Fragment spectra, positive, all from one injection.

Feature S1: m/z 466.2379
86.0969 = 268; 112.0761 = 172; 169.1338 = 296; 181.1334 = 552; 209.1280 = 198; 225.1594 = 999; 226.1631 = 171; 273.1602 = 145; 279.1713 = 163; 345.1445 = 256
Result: Ion C23H36N3O5S+, likely [M+H]+ of C23H35N3O5S; structure open. Eluted at 4.5 min.
Annotated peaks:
- 86.0969 C5H12N+
- 112.0761 C6H10NO+
- 169.1338 C9H17N2O+
- 181.1334 C10H17N2O+
- 209.1280 C11H17N2O2+
- 225.1594 C12H21N2O2+
- 273.1602 C16H21N2O2+ (loss of C7H15NO3S)

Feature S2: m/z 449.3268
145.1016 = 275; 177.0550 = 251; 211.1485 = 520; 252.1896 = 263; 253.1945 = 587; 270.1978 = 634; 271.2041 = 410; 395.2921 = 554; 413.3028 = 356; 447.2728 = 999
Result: The ion is C27H45O5+. Class: Steroids and steroid derivatives. A better scan would help confirm this. Eluted at 4.6 min.
Annotated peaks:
- 145.1016 C11H13+
- 177.0550 C10H9O3+
- 211.1485 C16H19+
- 271.2041 C19H27O+ (loss of C8H18O4)
- 395.2921 C27H39O2+ (loss of 3 H2O)
- 413.3028 C27H41O3+ (loss of 2 H2O)

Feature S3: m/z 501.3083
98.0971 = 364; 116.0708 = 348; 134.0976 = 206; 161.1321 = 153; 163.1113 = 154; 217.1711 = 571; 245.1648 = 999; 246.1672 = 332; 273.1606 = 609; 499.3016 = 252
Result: By mass alone: 116.0708 C5H10NO2+, 98.0971 C6H12N+. Eluted at 4.5 min.

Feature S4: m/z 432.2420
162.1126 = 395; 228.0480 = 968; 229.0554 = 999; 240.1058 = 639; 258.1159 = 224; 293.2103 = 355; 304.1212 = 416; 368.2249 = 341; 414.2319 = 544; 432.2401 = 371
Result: Ion C21H38NO6S+, likely [M+H]+ of C21H37NO6S; structure open. Eluted at 4.5 min.
Annotated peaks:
- 162.1126 C7H16NO3+
- 240.1058 C12H18NO2S+ (loss of C9H20O4)
- 258.1159 C12H20NO3S+ (loss of C9H18O3)
- 293.2103 C18H29O3+ (loss of C3H9NO3S)
- 304.1212 C13H22NO5S+ (loss of C8H16O)
- 368.2249 C20H34NO3S+ (loss of CH2O2 + H2O)
- 414.2319 C21H36NO5S+ (loss of H2O)
- 432.2401 C21H38NO6S+ (precursor)

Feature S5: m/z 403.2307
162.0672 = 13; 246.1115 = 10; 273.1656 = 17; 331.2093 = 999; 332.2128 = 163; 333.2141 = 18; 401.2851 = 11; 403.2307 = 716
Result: Ion C18H36NaO8+, likely [M+Na]+ of C18H36O8; structure open. Eluted at 4.3 min.
Possible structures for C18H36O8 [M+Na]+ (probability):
- CC(O)COC(C)COC(C)COC(C)COC(C)COCCC(=O)O: 0.30
- CCC(C)COCCOCCOCCOCCOCCOCCC(=O)O: 0.12
- CC(O)COC(C)COC(C)COC(C)COC(C)COC(C)C(=O)O (in silico): 0.03
- none of these: 0.55

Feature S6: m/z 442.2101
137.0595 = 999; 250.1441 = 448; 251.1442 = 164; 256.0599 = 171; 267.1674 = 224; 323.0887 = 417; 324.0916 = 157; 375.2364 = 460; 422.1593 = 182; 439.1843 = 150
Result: Unknown. Eluted at 4.5 min.

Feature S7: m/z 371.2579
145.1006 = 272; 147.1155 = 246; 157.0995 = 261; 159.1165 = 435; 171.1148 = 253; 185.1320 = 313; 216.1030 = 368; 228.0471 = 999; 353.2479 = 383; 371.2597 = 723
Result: The ion is C24H35O3+. Eluted at 4.7 min.
Annotated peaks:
- 145.1006 C11H13+
- 147.1155 C11H15+
- 159.1165 C12H15+
- 185.1320 C14H17+ (loss of C10H18O3)
- 353.2479 C24H33O2+ (loss of H2O)
- 371.2597 C24H35O3+ (precursor)

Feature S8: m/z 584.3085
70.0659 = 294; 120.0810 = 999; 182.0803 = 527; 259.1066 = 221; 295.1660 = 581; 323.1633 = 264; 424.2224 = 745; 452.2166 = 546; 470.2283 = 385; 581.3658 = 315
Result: By mass alone: 120.0810 C8H10N+, 70.0659 C4H8N+. Eluted at 4.5 min.

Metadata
Organism: Mus musculus
Acquired on: maXis
Study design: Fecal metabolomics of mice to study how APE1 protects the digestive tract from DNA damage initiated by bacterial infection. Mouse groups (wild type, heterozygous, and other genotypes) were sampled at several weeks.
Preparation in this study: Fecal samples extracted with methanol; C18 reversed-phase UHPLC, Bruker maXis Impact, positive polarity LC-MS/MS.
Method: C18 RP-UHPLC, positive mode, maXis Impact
Material: feces
Extract: methanol
Title: SEED Mouse Fecal
